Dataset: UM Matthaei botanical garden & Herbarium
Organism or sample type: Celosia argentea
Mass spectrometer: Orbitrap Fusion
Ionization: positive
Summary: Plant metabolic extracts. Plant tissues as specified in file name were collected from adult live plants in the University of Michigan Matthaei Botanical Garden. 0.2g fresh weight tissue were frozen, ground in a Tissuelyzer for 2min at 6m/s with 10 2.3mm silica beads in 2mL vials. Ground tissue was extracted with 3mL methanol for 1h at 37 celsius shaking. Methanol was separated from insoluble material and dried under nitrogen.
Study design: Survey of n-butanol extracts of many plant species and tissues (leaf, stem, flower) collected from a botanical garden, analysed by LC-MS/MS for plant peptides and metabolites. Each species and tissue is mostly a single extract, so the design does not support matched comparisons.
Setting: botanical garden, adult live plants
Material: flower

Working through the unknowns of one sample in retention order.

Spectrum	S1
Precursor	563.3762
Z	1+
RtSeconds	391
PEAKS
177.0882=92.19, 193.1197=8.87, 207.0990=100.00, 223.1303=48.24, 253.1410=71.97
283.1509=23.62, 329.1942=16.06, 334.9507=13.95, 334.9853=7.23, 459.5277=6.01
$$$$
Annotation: Ranked ion formulas (unconfirmed): C27H56NaO10+ 0.58. If right, neutral C27H56O10, [M+Na]+. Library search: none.

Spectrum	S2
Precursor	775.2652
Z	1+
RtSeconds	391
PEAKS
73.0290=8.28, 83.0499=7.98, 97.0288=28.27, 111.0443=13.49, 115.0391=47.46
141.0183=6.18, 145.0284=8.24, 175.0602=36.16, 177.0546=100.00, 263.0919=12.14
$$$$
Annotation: Ion formula probably C34H47O20+.
Peaks:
m/z 263.0919 C14H15O5+
m/z 177.0546 C10H9O3+
m/z 175.0602 C7H11O5+
m/z 145.0284 C9H5O2+
m/z 141.0183 C6H5O4+
m/z 115.0391 C5H7O3+
m/z 111.0443 C6H7O2+
m/z 97.0288 C5H5O2+
m/z 83.0499 C5H7O+
m/z 73.0290 C3H5O2+

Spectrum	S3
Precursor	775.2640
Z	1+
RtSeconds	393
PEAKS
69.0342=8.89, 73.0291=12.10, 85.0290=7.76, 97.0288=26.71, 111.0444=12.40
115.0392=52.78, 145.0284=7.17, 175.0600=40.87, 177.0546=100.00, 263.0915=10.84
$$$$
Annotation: Ion formula probably C34H47O20+.
Peaks:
m/z 263.0915 C14H15O5+
m/z 177.0546 C10H9O3+
m/z 175.0600 C7H11O5+
m/z 145.0284 C9H5O2+
m/z 115.0392 C5H7O3+
m/z 111.0444 C6H7O2+
m/z 97.0288 C5H5O2+
m/z 85.0290 C4H5O2+
m/z 73.0291 C3H5O2+
m/z 69.0342 C4H5O+

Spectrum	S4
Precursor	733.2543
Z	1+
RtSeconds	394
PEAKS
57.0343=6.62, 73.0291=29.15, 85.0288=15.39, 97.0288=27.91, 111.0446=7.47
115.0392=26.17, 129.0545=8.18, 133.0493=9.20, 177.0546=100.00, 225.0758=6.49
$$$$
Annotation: Ion formula probably C32H45O19+.
Peaks:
m/z 225.0758 C11H13O5+
m/z 177.0546 C10H9O3+
m/z 133.0493 C5H9O4+
m/z 129.0545 C6H9O3+
m/z 115.0392 C5H7O3+
m/z 111.0446 C6H7O2+
m/z 97.0288 C5H5O2+
m/z 85.0288 C4H5O2+
m/z 73.0291 C3H5O2+
m/z 57.0343 C3H5O+

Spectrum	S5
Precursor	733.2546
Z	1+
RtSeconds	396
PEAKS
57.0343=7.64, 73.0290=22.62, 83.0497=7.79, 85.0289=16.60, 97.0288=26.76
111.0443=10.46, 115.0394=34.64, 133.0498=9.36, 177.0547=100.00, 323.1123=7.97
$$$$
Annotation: Ion formula probably C32H45O19+.
Peaks:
m/z 323.1123 C16H19O7+
m/z 177.0547 C10H9O3+
m/z 133.0498 C5H9O4+
m/z 115.0394 C5H7O3+
m/z 111.0443 C6H7O2+
m/z 97.0288 C5H5O2+
m/z 85.0289 C4H5O2+
m/z 83.0497 C5H7O+
m/z 73.0290 C3H5O2+
m/z 57.0343 C3H5O+

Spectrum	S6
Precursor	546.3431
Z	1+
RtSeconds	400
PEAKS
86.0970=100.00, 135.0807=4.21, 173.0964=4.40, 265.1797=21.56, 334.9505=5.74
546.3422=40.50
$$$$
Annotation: Ion formula probably C31H48NO7+.
Peaks:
m/z 546.3422 C31H48NO7+ precursor
m/z 265.1797 C16H25O3+
m/z 173.0964 C12H13O+
m/z 135.0807 C9H11O+
m/z 86.0970 C5H12N+

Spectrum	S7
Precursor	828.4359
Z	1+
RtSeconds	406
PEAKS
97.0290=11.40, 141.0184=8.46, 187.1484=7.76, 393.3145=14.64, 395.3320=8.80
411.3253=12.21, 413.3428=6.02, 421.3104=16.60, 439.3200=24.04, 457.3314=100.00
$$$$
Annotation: Small ions: 141.0184 C6H5O4+, 97.0290 C5H5O2+. Formula: undetermined. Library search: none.

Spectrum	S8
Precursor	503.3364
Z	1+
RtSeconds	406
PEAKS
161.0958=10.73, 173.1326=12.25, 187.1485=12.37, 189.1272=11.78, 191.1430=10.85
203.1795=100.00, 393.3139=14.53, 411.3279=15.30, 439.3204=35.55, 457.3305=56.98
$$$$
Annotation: Likely Medicagenic acid, CC1(C)CCC2(C(=O)O)CCC3(C)C(=CCC4C5(C)CC(O)C(O)C(C)(C(=O)O)C5CCC43C)C2C1 or a close isomer (C30H46O6, [M+H]+).
Peaks:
m/z 457.3305 C29H45O4+ loss of CH2O2
m/z 439.3204 C29H43O3+ loss of CH2O2 + H2O
m/z 203.1795 C15H23+
m/z 191.1430 C13H19O+
m/z 189.1272 C13H17O+
m/z 187.1485 C14H19+
m/z 173.1326 C13H17+
m/z 161.0958 C11H13O+
Chance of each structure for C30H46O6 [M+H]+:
Medicagenic acid, CC1(C)CCC2(C(=O)O)CCC3(C)C(=CCC4C5(C)CC(O)C(O)C(C)(C(=O)O)C5CCC43C)C2C1, p=0.30
something else, p=0.70

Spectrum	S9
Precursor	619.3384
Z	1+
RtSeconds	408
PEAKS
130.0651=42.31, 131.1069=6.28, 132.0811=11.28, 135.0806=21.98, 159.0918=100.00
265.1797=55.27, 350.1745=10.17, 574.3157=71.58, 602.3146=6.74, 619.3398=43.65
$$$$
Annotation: Ranked ion formulas (unconfirmed): C36H47N2O7+ 0.54. Under C36H47N2O7+: main product ions: 574.3157 C35H44NO6+, 350.1745 C22H24NO3+, 265.1797 C16H25O3+, 159.0918 C10H11N2+, 135.0806 C9H11O+, 132.0811 C9H10N+, 131.1069 C7H15O2+, 130.0651 C9H8N+. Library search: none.

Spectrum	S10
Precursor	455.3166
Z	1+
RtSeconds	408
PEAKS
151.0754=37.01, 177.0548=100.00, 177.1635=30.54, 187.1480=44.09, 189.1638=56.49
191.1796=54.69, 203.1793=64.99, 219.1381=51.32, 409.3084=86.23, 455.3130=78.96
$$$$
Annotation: Formula: undetermined. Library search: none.

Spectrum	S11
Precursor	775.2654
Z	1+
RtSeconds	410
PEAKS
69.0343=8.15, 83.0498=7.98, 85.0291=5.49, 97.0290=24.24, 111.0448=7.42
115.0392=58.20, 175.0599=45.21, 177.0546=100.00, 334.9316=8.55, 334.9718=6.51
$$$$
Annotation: Ion formula probably C34H47O20+.
Peaks:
m/z 177.0546 C10H9O3+
m/z 175.0599 C7H11O5+
m/z 115.0392 C5H7O3+
m/z 111.0448 C6H7O2+
m/z 97.0290 C5H5O2+
m/z 85.0291 C4H5O2+
m/z 83.0498 C5H7O+
m/z 69.0343 C4H5O+

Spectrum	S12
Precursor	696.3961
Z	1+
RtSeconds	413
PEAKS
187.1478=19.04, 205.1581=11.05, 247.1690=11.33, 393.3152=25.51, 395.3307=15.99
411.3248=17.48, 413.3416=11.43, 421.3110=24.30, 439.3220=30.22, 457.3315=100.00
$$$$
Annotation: Likely Medicagenic acid 3-O-b-glucuronide, CC1(C)CCC2(C(=O)O)CCC3(C)C(=CCC4C5(C)CC(O)C(OC6OC(C(=O)O)C(O)C(O)C6O)C(C)(C(=O)O)C5CCC43C)C2C1 or a close isomer (C36H54O12, [M+NH4]+).
Peaks:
m/z 457.3315 C29H45O4+
m/z 439.3220 C29H43O3+
m/z 421.3110 C29H41O2+
m/z 413.3416 C28H45O2+
m/z 411.3248 C28H43O2+
m/z 395.3307 C28H43O+
m/z 393.3152 C28H41O+
m/z 247.1690 C16H23O2+
m/z 205.1581 C14H21O+
m/z 187.1478 C14H19+
Chance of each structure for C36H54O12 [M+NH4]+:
Medicagenic acid 3-O-b-glucuronide, CC1(C)CCC2(C(=O)O)CCC3(C)C(=CCC4C5(C)CC(O)C(OC6OC(C(=O)O)C(O)C(O)C6O)C(C)(C(=O)O)C5CCC43C)C2C1, p=0.10
something else, p=0.90

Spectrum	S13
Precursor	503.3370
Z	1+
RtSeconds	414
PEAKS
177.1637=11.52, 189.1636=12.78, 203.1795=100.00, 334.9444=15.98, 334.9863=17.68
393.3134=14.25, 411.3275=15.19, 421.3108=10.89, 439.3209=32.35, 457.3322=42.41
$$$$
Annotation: Likely Medicagenic acid, CC1(C)CCC2(C(=O)O)CCC3(C)C(=CCC4C5(C)CC(O)C(O)C(C)(C(=O)O)C5CCC43C)C2C1 or a close isomer (C30H46O6, [M+H]+).
Peaks:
m/z 457.3322 C29H45O4+ loss of CH2O2
m/z 439.3209 C29H43O3+ loss of CH2O2 + H2O
m/z 421.3108 C29H41O2+ loss of CH6O4
m/z 411.3275 C28H43O2+ loss of C2H4O4
m/z 203.1795 C15H23+
m/z 189.1636 C14H21+
m/z 177.1637 C13H21+
Chance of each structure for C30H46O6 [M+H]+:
Medicagenic acid, CC1(C)CCC2(C(=O)O)CCC3(C)C(=CCC4C5(C)CC(O)C(O)C(C)(C(=O)O)C5CCC43C)C2C1, p=0.29
something else, p=0.71

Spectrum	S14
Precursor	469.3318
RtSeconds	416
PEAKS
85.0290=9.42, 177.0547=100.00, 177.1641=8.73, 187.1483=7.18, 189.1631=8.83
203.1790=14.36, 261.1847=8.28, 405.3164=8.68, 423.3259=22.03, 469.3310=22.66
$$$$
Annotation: Ion formula C30H45O4+; adduct and structure open. A better scan would help confirm this.
Peaks:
m/z 469.3310 C30H45O4+ precursor
m/z 423.3259 C29H43O2+ loss of CH2O2
m/z 405.3164 C29H41O+ loss of CH2O2 + H2O
m/z 261.1847 C17H25O2+
m/z 203.1790 C15H23+
m/z 189.1631 C14H21+
m/z 187.1483 C14H19+
m/z 177.1641 C13H21+
m/z 177.0547 C10H9O3+
m/z 85.0290 C4H5O2+

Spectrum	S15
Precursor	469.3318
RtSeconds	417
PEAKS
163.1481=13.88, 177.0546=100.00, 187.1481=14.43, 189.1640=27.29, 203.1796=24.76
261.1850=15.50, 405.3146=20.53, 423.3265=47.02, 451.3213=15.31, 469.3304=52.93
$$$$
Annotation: Ion formula C30H45O4+; adduct and structure open. A better scan would help confirm this.
Peaks:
m/z 469.3304 C30H45O4+ precursor
m/z 451.3213 C30H43O3+ loss of H2O
m/z 423.3265 C29H43O2+ loss of CH2O2
m/z 405.3146 C29H41O+ loss of CH2O2 + H2O
m/z 261.1850 C17H25O2+
m/z 203.1796 C15H23+
m/z 189.1640 C14H21+
m/z 187.1481 C14H19+
m/z 177.0546 C10H9O3+
m/z 163.1481 C12H19+

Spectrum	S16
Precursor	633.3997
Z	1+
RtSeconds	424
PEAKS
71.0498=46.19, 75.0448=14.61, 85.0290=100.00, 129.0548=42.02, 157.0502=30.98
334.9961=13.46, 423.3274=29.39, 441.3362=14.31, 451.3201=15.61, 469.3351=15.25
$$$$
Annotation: Ion C36H57O9+, likely [M+H]+ of C36H56O9; structure open.
Peaks:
m/z 451.3201 C30H43O3+ loss of C6H14O6
m/z 441.3362 C29H45O3+ loss of C7H12O6
m/z 423.3274 C29H43O2+
m/z 157.0502 C7H9O4+
m/z 129.0548 C6H9O3+
m/z 85.0290 C4H5O2+
m/z 75.0448 C3H7O2+
m/z 71.0498 C4H7O+

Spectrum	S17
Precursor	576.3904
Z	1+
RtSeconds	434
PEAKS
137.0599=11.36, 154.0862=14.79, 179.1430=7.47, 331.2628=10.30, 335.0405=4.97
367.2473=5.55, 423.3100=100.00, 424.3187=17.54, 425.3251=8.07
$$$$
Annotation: Small ions: 154.0862 C8H12NO2+, 137.0599 C8H9O2+. Ranked ion formulas (unconfirmed): C33H54NO7+ 0.49. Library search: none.

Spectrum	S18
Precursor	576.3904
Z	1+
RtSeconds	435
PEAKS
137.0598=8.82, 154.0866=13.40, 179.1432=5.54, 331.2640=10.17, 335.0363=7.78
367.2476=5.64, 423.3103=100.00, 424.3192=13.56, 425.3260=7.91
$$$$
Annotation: Small ions: 154.0866 C8H12NO2+. Ranked ion formulas (unconfirmed): C33H54NO7+ 0.44. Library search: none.

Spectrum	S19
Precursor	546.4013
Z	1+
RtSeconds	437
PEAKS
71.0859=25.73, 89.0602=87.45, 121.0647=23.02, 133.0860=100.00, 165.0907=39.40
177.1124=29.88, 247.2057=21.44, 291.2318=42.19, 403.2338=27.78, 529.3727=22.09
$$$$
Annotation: Tentatively CCCCCCCCCc1ccc(OCCOCCOCCOCCOCCOCCOCCO)cc1 or a related isomer (C29H52O8, [M+NH4]+). Likely class: Benzene and substituted derivatives.
Peaks:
m/z 529.3727 C29H53O8+ loss of NH3
m/z 403.2338 C20H35O8+ loss of C9H21N
m/z 291.2318 C19H31O2+
m/z 247.2057 C17H27O+
m/z 165.0907 C10H13O2+
m/z 121.0647 C8H9O+
m/z 71.0859 C5H11+
Chance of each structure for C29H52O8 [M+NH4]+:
CCCCCCCCCc1ccc(OCCOCCOCCOCCOCCOCCOCCO)cc1, p=0.22
CCCCCCC(C)(C)c1ccc(OCCOCCOCCOCCOCCOCCOCCO)cc1, p=0.18
something else, p=0.60

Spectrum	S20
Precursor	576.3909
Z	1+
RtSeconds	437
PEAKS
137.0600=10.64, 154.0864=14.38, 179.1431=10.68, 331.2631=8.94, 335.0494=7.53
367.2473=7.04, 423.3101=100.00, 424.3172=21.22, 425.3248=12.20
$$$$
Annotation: Small ions: 154.0864 C8H12NO2+, 137.0600 C8H9O2+. Formula: undetermined. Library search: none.

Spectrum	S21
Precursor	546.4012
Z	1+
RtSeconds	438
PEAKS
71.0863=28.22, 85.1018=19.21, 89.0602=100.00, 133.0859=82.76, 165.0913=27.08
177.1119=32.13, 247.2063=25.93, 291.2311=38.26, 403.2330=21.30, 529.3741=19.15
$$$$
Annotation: Tentatively CCCCCCCCCc1ccc(OCCOCCOCCOCCOCCOCCOCCO)cc1 or a related isomer (C29H52O8, [M+NH4]+). Likely class: Benzene and substituted derivatives.
Peaks:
m/z 529.3741 C29H53O8+ loss of NH3
m/z 403.2330 C20H35O8+ loss of C9H21N
m/z 291.2311 C19H31O2+
m/z 247.2063 C17H27O+
m/z 165.0913 C10H13O2+
m/z 85.1018 C6H13+
m/z 71.0863 C5H11+
Chance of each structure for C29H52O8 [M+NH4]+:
CCCCCCCCCc1ccc(OCCOCCOCCOCCOCCOCCOCCO)cc1, p=0.22
CCCCCCC(C)(C)c1ccc(OCCOCCOCCOCCOCCOCCOCCO)cc1, p=0.18
something else, p=0.60

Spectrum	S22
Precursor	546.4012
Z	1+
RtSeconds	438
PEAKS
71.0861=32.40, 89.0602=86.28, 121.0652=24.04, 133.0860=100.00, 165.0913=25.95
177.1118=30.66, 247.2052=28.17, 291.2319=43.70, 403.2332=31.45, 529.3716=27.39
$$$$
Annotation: Tentatively CCCCCCCCCc1ccc(OCCOCCOCCOCCOCCOCCOCCO)cc1 or a related isomer (C29H52O8, [M+NH4]+).
Peaks:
m/z 403.2332 C20H35O8+ loss of C9H21N
m/z 291.2319 C19H31O2+
m/z 247.2052 C17H27O+
m/z 165.0913 C10H13O2+
m/z 121.0652 C8H9O+
m/z 71.0861 C5H11+
Chance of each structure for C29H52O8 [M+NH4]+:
CCCCCCCCCc1ccc(OCCOCCOCCOCCOCCOCCOCCO)cc1, p=0.22
CCCCCCC(C)(C)c1ccc(OCCOCCOCCOCCOCCOCCOCCO)cc1, p=0.18
something else, p=0.60

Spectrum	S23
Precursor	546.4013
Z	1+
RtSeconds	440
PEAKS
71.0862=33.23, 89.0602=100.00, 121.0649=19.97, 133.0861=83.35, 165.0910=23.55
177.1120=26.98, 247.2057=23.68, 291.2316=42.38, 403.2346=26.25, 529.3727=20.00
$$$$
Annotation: Tentatively CCCCCCCCCc1ccc(OCCOCCOCCOCCOCCOCCOCCO)cc1 or a related isomer (C29H52O8, [M+NH4]+). Likely class: Benzene and substituted derivatives.
Peaks:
m/z 529.3727 C29H53O8+ loss of NH3
m/z 291.2316 C19H31O2+
m/z 247.2057 C17H27O+
m/z 165.0910 C10H13O2+
m/z 121.0649 C8H9O+
m/z 71.0862 C5H11+
Chance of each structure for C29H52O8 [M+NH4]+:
CCCCCCCCCc1ccc(OCCOCCOCCOCCOCCOCCOCCO)cc1, p=0.21
CCCCCCC(C)(C)c1ccc(OCCOCCOCCOCCOCCOCCOCCO)cc1, p=0.18
something else, p=0.61

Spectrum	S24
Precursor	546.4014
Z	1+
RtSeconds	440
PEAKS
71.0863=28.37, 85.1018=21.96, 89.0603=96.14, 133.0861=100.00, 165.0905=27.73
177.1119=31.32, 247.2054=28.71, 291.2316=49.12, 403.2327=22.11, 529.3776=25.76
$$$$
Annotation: Tentatively CCCCCCCCCc1ccc(OCCOCCOCCOCCOCCOCCOCCO)cc1 or a related isomer (C29H52O8, [M+NH4]+). Likely class: Benzene and substituted derivatives.
Peaks:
m/z 403.2327 C20H35O8+ loss of C9H21N
m/z 291.2316 C19H31O2+
m/z 247.2054 C17H27O+
m/z 165.0905 C10H13O2+
m/z 85.1018 C6H13+
m/z 71.0863 C5H11+
Chance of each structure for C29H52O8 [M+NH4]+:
CCCCCCCCCc1ccc(OCCOCCOCCOCCOCCOCCOCCO)cc1, p=0.22
CCCCCCC(C)(C)c1ccc(OCCOCCOCCOCCOCCOCCOCCO)cc1, p=0.18
something else, p=0.60

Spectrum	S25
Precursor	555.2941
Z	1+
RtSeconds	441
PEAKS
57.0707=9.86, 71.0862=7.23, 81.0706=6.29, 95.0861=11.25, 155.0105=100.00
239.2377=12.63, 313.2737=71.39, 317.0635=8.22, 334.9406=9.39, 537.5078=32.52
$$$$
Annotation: Likely the lipid LPI 16:0 (C25H49O12P, [M+H-H2O]+).
Peaks:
m/z 317.0635 C9H18O10P+
m/z 313.2737 C19H37O3+
m/z 239.2377 C16H31O+
m/z 155.0105 C3H8O5P+
m/z 95.0861 C7H11+
m/z 81.0706 C6H9+
m/z 71.0862 C5H11+
m/z 57.0707 C4H9+

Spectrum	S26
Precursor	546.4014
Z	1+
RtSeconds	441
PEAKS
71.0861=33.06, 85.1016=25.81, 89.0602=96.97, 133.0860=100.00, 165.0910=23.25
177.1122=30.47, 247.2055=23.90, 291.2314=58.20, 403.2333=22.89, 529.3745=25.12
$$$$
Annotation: Tentatively CCCCCCCCCc1ccc(OCCOCCOCCOCCOCCOCCOCCO)cc1 or a related isomer (C29H52O8, [M+NH4]+).
Peaks:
m/z 529.3745 C29H53O8+ loss of NH3
m/z 403.2333 C20H35O8+ loss of C9H21N
m/z 291.2314 C19H31O2+
m/z 247.2055 C17H27O+
m/z 165.0910 C10H13O2+
m/z 85.1016 C6H13+
m/z 71.0861 C5H11+
Chance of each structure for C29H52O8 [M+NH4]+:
CCCCCCCCCc1ccc(OCCOCCOCCOCCOCCOCCOCCO)cc1, p=0.22
CCCCCCC(C)(C)c1ccc(OCCOCCOCCOCCOCCOCCOCCO)cc1, p=0.18
something else, p=0.60

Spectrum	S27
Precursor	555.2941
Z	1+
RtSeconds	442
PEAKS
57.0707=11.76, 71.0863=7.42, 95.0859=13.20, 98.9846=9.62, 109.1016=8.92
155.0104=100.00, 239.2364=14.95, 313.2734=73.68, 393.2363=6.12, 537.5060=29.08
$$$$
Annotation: Likely the lipid LPI 16:0 (C25H49O12P, [M+H-H2O]+).
Peaks:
m/z 313.2734 C19H37O3+
m/z 239.2364 C16H31O+
m/z 155.0104 C3H8O5P+
m/z 109.1016 C8H13+
m/z 98.9846 H4O4P+
m/z 95.0859 C7H11+
m/z 71.0863 C5H11+
m/z 57.0707 C4H9+

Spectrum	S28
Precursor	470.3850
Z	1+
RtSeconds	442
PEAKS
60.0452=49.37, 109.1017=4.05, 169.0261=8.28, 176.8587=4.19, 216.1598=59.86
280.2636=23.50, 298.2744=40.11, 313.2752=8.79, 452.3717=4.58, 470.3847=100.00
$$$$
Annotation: Ion formula probably C27H52NO5+.
Peaks:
m/z 470.3847 C27H52NO5+ precursor
m/z 298.2744 C18H36NO2+ loss of C9H16O3
m/z 280.2636 C18H34NO+ loss of C9H18O4
m/z 216.1598 C11H22NO3+
m/z 109.1017 C8H13+
m/z 60.0452 C2H6NO+

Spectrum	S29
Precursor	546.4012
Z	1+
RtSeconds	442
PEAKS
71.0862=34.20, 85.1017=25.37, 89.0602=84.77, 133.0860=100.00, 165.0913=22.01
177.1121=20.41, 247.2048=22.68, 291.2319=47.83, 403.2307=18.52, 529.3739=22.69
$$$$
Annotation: Tentatively CCCCCCCCCc1ccc(OCCOCCOCCOCCOCCOCCOCCO)cc1 or a related isomer (C29H52O8, [M+NH4]+).
Peaks:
m/z 529.3739 C29H53O8+ loss of NH3
m/z 291.2319 C19H31O2+
m/z 247.2048 C17H27O+
m/z 165.0913 C10H13O2+
m/z 85.1017 C6H13+
m/z 71.0862 C5H11+
Chance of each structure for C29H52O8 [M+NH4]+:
CCCCCCCCCc1ccc(OCCOCCOCCOCCOCCOCCOCCO)cc1, p=0.22
CCCCCCC(C)(C)c1ccc(OCCOCCOCCOCCOCCOCCOCCO)cc1, p=0.18
something else, p=0.60

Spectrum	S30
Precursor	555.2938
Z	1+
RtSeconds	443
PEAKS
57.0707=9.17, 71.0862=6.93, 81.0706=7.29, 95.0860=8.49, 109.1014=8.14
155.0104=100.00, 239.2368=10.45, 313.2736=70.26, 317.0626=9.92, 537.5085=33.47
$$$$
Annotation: Likely the lipid LPI 16:0 (C25H49O12P, [M+H-H2O]+).
Peaks:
m/z 317.0626 C9H18O10P+
m/z 313.2736 C19H37O3+
m/z 239.2368 C16H31O+
m/z 155.0104 C3H8O5P+
m/z 109.1014 C8H13+
m/z 95.0860 C7H11+
m/z 81.0706 C6H9+
m/z 71.0862 C5H11+
m/z 57.0707 C4H9+

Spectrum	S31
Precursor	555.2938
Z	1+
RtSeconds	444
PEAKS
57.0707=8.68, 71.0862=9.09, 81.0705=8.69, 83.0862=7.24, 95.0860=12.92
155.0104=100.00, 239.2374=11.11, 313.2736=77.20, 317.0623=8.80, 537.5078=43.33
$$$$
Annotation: Likely the lipid LPI 16:0 (C25H49O12P, [M+H-H2O]+).
Peaks:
m/z 317.0623 C9H18O10P+
m/z 313.2736 C19H37O3+
m/z 239.2374 C16H31O+
m/z 155.0104 C3H8O5P+
m/z 95.0860 C7H11+
m/z 83.0862 C6H11+
m/z 81.0705 C6H9+
m/z 71.0862 C5H11+
m/z 57.0707 C4H9+

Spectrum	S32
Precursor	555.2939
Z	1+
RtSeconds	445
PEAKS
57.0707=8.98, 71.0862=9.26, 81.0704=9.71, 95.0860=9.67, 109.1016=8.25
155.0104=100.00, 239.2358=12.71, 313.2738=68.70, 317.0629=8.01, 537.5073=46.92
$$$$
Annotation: Likely the lipid LPI 16:0 (C25H49O12P, [M+H-H2O]+).
Peaks:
m/z 317.0629 C9H18O10P+
m/z 313.2738 C19H37O3+
m/z 155.0104 C3H8O5P+
m/z 109.1016 C8H13+
m/z 95.0860 C7H11+
m/z 81.0704 C6H9+
m/z 71.0862 C5H11+
m/z 57.0707 C4H9+

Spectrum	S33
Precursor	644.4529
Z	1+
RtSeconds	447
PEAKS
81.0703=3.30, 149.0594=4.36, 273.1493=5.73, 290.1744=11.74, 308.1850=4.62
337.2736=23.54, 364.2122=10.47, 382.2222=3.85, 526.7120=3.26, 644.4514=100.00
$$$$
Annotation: Ranked ion formulas (unconfirmed): C38H62NO7+ 0.70. If right, neutral C38H61NO7, [M+H]+. Under C38H62NO7+: assigned ions: 382.2222 C20H32NO6+, 364.2122 C20H30NO5+, 337.2736 C21H37O3+, 308.1850 C17H26NO4+, 290.1744 C17H24NO3+, 273.1493 C17H21O3+, 149.0594 C9H9O2+, 81.0703 C6H9+. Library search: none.

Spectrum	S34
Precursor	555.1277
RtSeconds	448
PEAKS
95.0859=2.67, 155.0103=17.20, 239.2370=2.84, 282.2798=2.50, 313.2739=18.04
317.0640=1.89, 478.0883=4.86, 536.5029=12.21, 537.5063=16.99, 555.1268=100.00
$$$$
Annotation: Small ions: 95.0859 C7H11+. Formula: undetermined. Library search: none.
